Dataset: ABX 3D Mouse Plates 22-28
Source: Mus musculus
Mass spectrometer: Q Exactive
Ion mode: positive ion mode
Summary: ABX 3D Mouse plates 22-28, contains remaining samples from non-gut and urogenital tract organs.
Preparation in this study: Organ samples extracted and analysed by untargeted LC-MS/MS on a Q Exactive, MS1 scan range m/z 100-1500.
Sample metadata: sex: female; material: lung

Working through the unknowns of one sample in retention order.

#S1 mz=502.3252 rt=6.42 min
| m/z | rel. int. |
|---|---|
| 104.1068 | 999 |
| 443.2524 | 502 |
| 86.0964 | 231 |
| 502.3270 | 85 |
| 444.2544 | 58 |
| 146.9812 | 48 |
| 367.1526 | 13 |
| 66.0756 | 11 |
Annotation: Ion C24H50NNaO6P+, likely [M+Na]+ of C24H50NO6P; structure open.
Peak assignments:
  86.0964 C5H12N+
  104.1068 C5H14NO+
  146.9812 C2H5NaO4P+
  443.2524 C21H41NaO6P+
  502.3270 C24H50NNaO6P+ (precursor)

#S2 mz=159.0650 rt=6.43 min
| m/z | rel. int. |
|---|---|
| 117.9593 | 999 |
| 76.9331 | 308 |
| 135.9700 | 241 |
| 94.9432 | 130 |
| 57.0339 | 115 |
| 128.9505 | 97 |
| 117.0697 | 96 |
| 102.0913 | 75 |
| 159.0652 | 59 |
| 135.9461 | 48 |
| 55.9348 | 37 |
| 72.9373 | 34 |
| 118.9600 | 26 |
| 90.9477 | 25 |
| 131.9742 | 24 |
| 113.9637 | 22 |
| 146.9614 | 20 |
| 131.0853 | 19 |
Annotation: Best ion formula, uncertain: C7H11O4+. A better scan would help confirm this. Much of the strong signal is not assigned to this ion.

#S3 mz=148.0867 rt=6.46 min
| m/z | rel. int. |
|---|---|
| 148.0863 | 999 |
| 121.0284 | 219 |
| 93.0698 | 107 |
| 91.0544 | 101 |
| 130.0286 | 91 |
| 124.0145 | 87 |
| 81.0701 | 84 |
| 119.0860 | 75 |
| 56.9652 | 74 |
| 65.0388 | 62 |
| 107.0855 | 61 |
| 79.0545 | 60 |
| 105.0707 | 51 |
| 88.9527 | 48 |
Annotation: Ion formula C8H10N3+; adduct and structure open. A better scan would help confirm this.

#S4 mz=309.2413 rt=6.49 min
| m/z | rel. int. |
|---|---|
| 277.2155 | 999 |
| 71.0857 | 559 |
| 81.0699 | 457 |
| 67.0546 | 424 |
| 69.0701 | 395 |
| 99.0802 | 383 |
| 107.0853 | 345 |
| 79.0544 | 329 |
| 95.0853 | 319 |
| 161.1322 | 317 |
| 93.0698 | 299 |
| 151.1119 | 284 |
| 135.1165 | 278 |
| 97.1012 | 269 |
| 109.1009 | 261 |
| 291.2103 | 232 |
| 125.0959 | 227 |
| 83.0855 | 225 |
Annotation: A weak lead: FA 18:3;O methyl ester, C19H32O3, [M+H]+.
Peak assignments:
  67.0546 C5H7+
  69.0701 C5H9+
  71.0857 C5H11+
  79.0544 C6H7+
  81.0699 C6H9+
  83.0855 C6H11+
  93.0698 C7H9+
  95.0853 C7H11+
  97.1012 C7H13+
  99.0802 C6H11O+
  107.0853 C8H11+
  109.1009 C8H13+
  125.0959 C8H13O+
  135.1165 C10H15+
  151.1119 C10H15O+
  161.1322 C12H17+
  277.2155 C18H29O2+

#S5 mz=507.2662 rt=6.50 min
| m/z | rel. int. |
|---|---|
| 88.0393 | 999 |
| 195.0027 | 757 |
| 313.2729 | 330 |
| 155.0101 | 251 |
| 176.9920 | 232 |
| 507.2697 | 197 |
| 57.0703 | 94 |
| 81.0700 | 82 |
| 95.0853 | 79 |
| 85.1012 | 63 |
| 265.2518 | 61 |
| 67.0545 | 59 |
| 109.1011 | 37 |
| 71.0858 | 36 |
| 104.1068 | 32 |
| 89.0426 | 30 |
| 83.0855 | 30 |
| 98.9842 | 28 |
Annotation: Best ion formula, uncertain: C22H45NaO9P+.
Peak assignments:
  57.0703 C4H9+
  67.0545 C5H7+
  81.0700 C6H9+
  85.1012 C6H13+
  95.0853 C7H11+
  176.9920 C3H7NaO5P+
  195.0027 C3H9NaO6P+
  265.2518 C18H33O+
  313.2729 C19H37O3+
  507.2697 C22H45NaO9P+ (precursor)

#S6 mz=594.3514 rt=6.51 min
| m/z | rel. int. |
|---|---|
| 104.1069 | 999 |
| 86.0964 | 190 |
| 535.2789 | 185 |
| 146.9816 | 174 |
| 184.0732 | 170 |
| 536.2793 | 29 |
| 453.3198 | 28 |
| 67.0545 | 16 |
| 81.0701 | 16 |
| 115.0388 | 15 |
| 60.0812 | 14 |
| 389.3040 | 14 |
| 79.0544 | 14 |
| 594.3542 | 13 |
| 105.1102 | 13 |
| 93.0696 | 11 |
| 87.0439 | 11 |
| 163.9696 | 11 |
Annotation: A weak lead: LPC 22:4, C30H54NO7P, [M+Na]+.
Peak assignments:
  86.0964 C5H12N+
  104.1069 C5H14NO+
  146.9816 C2H5NaO4P+
  535.2789 C27H45NaO7P+
  594.3542 C30H54NNaO7P+ (precursor)

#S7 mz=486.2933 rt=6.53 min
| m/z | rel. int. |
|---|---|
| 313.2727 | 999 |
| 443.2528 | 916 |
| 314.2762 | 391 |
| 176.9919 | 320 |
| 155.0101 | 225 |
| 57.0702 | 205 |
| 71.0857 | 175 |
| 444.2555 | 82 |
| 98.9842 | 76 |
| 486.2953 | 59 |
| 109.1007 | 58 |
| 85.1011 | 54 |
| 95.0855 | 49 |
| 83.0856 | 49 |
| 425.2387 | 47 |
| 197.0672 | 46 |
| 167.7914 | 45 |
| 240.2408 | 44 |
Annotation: Probably LPE O-18:2, C23H46NO6P, as [M+Na]+. A better scan would help confirm this.
Peak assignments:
  57.0702 C4H9+
  71.0857 C5H11+
  83.0856 C6H11+
  85.1011 C6H13+
  95.0855 C7H11+
  109.1007 C8H13+
  176.9919 C3H7NaO5P+
  313.2727 C19H37O3+
  443.2528 C21H41NaO6P+
  486.2953 C23H46NNaO6P+ (precursor)

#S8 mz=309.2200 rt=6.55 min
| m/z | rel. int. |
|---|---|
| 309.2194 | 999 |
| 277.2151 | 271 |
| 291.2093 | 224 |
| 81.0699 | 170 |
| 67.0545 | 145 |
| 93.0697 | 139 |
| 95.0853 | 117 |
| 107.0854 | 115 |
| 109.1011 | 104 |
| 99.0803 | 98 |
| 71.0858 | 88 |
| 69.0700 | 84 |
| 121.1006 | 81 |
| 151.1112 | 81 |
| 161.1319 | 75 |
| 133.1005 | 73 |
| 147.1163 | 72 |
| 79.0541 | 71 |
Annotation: Best ion formula, uncertain: C22H29O+. A better scan would help confirm this.
Peak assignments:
  67.0545 C5H7+
  69.0700 C5H9+
  71.0858 C5H11+
  79.0541 C6H7+
  81.0699 C6H9+
  93.0697 C7H9+
  95.0853 C7H11+
  99.0803 C6H11O+
  107.0854 C8H11+
  109.1011 C8H13+
  121.1006 C9H13+
  133.1005 C10H13+
  147.1163 C11H15+
  151.1112 C10H15O+
  161.1319 C12H17+
  291.2093 C22H27+
  309.2194 C22H29O+ (precursor)

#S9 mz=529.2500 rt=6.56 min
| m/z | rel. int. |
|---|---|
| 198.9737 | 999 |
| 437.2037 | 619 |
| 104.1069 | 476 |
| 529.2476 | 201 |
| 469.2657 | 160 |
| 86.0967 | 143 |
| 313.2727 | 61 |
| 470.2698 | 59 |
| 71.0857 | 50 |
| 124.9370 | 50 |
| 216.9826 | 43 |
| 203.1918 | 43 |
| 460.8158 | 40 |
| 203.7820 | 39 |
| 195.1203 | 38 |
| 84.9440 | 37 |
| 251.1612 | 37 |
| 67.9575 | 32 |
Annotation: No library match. No formula scored well. Fragments with one fitting formula: 104.1069 C5H14NO+, 86.0967 C5H12N+, 71.0857 C5H11+. Often a marker: 104.1069 (choline); isomers are possible.

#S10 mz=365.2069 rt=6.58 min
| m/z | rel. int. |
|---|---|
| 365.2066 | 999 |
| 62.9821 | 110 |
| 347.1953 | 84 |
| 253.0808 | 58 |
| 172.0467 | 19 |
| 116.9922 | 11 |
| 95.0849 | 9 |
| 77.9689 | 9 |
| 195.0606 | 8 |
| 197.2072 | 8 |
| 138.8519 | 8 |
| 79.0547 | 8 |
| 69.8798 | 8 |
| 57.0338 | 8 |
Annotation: Best ion formula, uncertain: C22H30NaO3+. A better scan would help confirm this.

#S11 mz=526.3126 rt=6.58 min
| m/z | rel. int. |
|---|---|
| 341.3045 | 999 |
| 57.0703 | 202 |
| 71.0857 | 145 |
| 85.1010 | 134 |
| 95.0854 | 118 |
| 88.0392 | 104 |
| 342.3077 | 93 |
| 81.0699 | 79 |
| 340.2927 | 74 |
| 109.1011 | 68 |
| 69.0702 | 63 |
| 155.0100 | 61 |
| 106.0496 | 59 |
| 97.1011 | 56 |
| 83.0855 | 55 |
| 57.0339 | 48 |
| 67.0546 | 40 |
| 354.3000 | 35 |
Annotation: Probably LPS 18:0, C24H48NO9P, as [M+H]+.
Peak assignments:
  57.0339 C3H5O+
  57.0703 C4H9+
  67.0546 C5H7+
  69.0702 C5H9+
  71.0857 C5H11+
  81.0699 C6H9+
  83.0855 C6H11+
  85.1010 C6H13+
  88.0392 C3H6NO2+
  95.0854 C7H11+
  97.1011 C7H13+
  106.0496 C3H8NO3+
  109.1011 C8H13+
  155.0100 C3H8O5P+
  341.3045 C21H41O3+

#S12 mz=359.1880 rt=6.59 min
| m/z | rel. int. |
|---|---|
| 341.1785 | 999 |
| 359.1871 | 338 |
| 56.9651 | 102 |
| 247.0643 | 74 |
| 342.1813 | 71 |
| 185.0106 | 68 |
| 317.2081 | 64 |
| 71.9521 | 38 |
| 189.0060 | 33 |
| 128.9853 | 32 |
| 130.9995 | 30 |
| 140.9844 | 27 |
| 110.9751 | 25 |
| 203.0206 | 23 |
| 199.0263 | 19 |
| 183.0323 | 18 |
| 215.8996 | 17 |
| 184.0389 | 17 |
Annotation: Likely metal adduct ion.

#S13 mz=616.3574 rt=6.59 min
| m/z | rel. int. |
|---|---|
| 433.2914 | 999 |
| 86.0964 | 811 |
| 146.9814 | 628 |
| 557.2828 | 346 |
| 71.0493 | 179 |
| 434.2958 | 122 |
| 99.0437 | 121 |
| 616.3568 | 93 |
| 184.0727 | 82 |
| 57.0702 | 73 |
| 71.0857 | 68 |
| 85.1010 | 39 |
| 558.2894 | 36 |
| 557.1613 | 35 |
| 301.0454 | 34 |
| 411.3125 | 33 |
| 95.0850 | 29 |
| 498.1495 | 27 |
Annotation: A weak lead: PC 21:1;O, C29H56NO9P, [M+Na]+.
Peak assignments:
  57.0702 C4H9+
  71.0493 C4H7O+
  71.0857 C5H11+
  86.0964 C5H12N+
  99.0437 C5H7O2+
  146.9814 C2H5NaO4P+
  433.2914 C24H42NaO5+
  557.2828 C26H47NaO9P+
  616.3568 C29H56NNaO9P+ (precursor)

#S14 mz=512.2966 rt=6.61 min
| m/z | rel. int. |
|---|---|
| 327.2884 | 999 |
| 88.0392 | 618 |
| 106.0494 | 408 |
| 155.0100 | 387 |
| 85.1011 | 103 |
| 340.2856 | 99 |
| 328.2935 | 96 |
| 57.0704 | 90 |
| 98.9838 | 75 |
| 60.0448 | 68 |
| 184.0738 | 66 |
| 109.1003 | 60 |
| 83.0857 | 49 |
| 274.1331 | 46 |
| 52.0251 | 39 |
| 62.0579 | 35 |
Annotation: A weak lead: LPS 17:0, C23H46NO9P, [M+H]+.
Peak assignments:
  57.0704 C4H9+
  60.0448 C2H6NO+
  83.0857 C6H11+
  85.1011 C6H13+
  88.0392 C3H6NO2+
  98.9838 H4O4P+
  106.0494 C3H8NO3+
  109.1003 C8H13+
  155.0100 C3H8O5P+
  184.0738 C5H15NO4P+
  327.2884 C20H39O3+

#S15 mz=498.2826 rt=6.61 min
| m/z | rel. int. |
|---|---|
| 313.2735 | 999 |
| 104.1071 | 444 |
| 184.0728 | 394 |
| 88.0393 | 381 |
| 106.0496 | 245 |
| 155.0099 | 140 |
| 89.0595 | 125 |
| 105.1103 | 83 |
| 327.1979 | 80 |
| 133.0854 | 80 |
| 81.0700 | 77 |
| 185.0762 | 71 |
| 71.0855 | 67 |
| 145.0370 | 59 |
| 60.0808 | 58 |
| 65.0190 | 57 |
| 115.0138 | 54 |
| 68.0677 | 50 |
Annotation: A weak lead: LPS 16:0, C22H44NO9P, [M+H]+.
Peak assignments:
  60.0808 C3H10N+
  71.0855 C5H11+
  81.0700 C6H9+
  88.0393 C3H6NO2+
  89.0595 C4H9O2+
  104.1071 C5H14NO+
  106.0496 C3H8NO3+
  133.0854 C6H13O3+
  155.0099 C3H8O5P+
  184.0728 C5H15NO4P+
  313.2735 C19H37O3+
